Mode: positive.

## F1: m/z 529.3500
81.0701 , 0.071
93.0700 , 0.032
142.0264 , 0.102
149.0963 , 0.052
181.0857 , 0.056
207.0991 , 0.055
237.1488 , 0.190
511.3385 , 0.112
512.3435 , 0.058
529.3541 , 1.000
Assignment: Losses from the precursor: H2O to 511.3385. Small ions: 93.0700 C7H9+, 81.0701 C6H9+. Formula candidates: C30H50NaO6+ (score 0.35, explains 91%). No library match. tR 292 s.

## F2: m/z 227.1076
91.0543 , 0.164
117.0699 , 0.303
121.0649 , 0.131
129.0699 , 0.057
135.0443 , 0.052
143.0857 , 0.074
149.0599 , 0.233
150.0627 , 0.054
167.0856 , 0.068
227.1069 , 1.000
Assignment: [M+H]+ of C15H14O2; best candidate, uncertain: Pinosylvin methyl ether, COc1cc(O)cc(C=Cc2ccccc2)c1. Class: Stilbenes. (p = 0.65). tR 289 s.
Peak formulas, by exact mass: 227.1069: C15H15O2+ precursor; 167.0856: C13H11+ loss of C2H4O2; 149.0599: C9H9O2+ loss of C6H6; 143.0857: C11H11+ loss of C4H4O2; 135.0443: C8H7O2+ loss of C7H8; 129.0699: C10H9+ loss of C5H6O2; 121.0649: C8H9O+; 117.0699: C9H9+; 91.0543: C7H7+
Chance of each structure for C15H14O2 [M+H]+: Pinosylvin methyl ether, COc1cc(O)cc(C=Cc2ccccc2)c1 0.65; C=C1C(OC)=CC(=O)C1C=Cc1ccccc1 0.04; 5-methoxy-2-[(E)-2-phenylethenyl]phenol, COc1ccc(C=Cc2ccccc2)c(O)c1 0.03; other 0.28

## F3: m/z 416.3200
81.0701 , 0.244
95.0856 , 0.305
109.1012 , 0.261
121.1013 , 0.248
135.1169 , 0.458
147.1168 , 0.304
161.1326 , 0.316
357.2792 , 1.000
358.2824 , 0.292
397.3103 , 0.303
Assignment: Small ions: 161.1326 C12H17+, 147.1168 C11H15+, 135.1169 C10H15+, 121.1013 C9H13+, 109.1012 C8H13+, 95.0856 C7H11+, 81.0701 C6H9+. No confident formula. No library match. tR 282 s.

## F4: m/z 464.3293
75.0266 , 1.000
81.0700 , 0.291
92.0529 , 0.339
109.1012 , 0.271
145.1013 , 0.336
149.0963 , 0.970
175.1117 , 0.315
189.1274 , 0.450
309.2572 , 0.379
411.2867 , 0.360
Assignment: Small ions: 145.1013 C11H13+, 109.1012 C8H13+, 81.0700 C6H9+. No confident formula. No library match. tR 292 s.

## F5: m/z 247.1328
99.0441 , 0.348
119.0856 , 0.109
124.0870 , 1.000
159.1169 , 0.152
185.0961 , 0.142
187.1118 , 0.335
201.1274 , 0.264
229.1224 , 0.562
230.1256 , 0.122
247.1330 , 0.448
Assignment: The ion is C15H19O3+. (p = 1.00). tR 293 s.
Peak formulas, by exact mass: 247.1330: C15H19O3+ precursor; 229.1224: C15H17O2+ loss of H2O; 201.1274: C14H17O+ loss of CH2O2; 187.1118: C13H15O+ loss of C2H4O2; 185.0961: C13H13O+ loss of C2H6O2; 159.1169: C12H15+ loss of C3H4O3; 119.0856: C9H11+; 99.0441: C5H7O2+

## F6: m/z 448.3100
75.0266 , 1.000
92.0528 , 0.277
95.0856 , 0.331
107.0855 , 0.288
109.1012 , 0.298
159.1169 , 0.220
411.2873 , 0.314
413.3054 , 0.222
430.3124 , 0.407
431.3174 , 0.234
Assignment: Small ions: 159.1169 C12H15+, 109.1012 C8H13+, 107.0855 C8H11+, 95.0856 C7H11+. No confident formula. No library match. tR 290 s.

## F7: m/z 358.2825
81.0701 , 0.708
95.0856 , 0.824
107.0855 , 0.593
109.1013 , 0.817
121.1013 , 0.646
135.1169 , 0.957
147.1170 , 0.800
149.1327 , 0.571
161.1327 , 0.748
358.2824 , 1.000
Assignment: Small ions: 161.1327 C12H17+, 149.1327 C11H17+, 147.1170 C11H15+, 135.1169 C10H15+, 121.1013 C9H13+, 109.1013 C8H13+, 107.0855 C8H11+, 95.0856 C7H11+, 81.0701 C6H9+. No confident formula. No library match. tR 283 s.

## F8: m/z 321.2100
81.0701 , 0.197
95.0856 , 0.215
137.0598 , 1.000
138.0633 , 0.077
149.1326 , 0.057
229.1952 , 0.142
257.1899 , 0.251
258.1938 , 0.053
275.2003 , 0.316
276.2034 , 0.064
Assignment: Small ions: 149.1326 C11H17+, 95.0856 C7H11+, 81.0701 C6H9+. No confident formula. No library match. tR 283 s.

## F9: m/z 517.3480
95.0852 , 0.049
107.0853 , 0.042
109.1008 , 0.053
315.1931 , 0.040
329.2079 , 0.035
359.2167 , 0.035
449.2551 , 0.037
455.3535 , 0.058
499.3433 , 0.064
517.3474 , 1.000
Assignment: Small ions: 109.1008 C8H13+, 107.0853 C8H11+, 95.0852 C7H11+. No confident formula. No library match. tR 293 s.

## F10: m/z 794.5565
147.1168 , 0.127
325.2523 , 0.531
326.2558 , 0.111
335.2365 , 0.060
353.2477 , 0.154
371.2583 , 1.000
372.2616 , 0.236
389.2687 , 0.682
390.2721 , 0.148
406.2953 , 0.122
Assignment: [2M+NH4]+ of C24H36O4; best candidate, uncertain: 3,12-Diketocholanic acid, CC(CCC(=O)O)C1CCC2C3CCC4CC(=O)CCC4(C)C3CC(=O)C12C. Class: Steroids and steroid derivatives. This ion alone may not settle the call. (p = 0.60). tR 287 s.
Peak formulas, by exact mass: 406.2953: C24H40NO4+; 389.2687: C24H37O4+; 371.2583: C24H35O3+; 353.2477: C24H33O2+; 335.2365: C24H31O+; 325.2523: C23H33O+; 147.1168: C11H15+

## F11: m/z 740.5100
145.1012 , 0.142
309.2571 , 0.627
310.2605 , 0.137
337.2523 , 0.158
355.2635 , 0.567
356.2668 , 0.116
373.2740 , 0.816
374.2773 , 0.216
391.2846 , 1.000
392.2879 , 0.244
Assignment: Small ions: 145.1012 C11H13+. No confident formula. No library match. tR 284 s.

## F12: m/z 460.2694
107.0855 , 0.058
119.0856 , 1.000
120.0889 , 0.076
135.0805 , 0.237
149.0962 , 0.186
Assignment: Ion C26H38NO6+, likely [M+NH4]+ of C26H34O6; structure open. This scan alone may not settle the call. (p = 0.72). tR 291 s.
Peak formulas, by exact mass: 149.0962: C10H13O+; 135.0805: C9H11O+; 119.0856: C9H11+; 107.0855: C8H11+

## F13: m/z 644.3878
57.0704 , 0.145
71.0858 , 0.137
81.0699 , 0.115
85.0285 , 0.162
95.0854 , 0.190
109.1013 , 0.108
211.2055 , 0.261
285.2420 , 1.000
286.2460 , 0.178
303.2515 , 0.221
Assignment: Ion formula probably C29H58NO14+. tR 293 s.
Peak formulas, by exact mass: 303.2515: C17H35O4+; 285.2420: C17H33O3+; 211.2055: C14H27O+; 109.1013: C8H13+; 95.0854: C7H11+; 85.0285: C4H5O2+; 81.0699: C6H9+; 71.0858: C5H11+; 57.0704: C4H9+

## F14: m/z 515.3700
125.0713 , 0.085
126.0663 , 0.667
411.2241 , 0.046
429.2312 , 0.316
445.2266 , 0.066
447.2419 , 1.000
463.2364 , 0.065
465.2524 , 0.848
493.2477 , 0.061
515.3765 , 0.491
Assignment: Ion formula probably C32H51O5+. This scan alone may not settle the call. Much of the strong signal is not assigned to this ion. tR 283 s.

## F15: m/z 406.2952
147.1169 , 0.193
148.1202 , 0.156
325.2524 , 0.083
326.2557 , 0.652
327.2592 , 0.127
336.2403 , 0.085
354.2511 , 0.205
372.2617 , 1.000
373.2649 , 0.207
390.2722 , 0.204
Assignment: The ion is C24H40NO4+. This scan alone may not settle the call. Much of the strong signal is not assigned to this ion. tR 288 s.

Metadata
Sample origin: Rattus norvegicus
MS platform: Q Exactive
Material: feces
Study: ONR RatStudy
Keywords: Sleep Deprivation
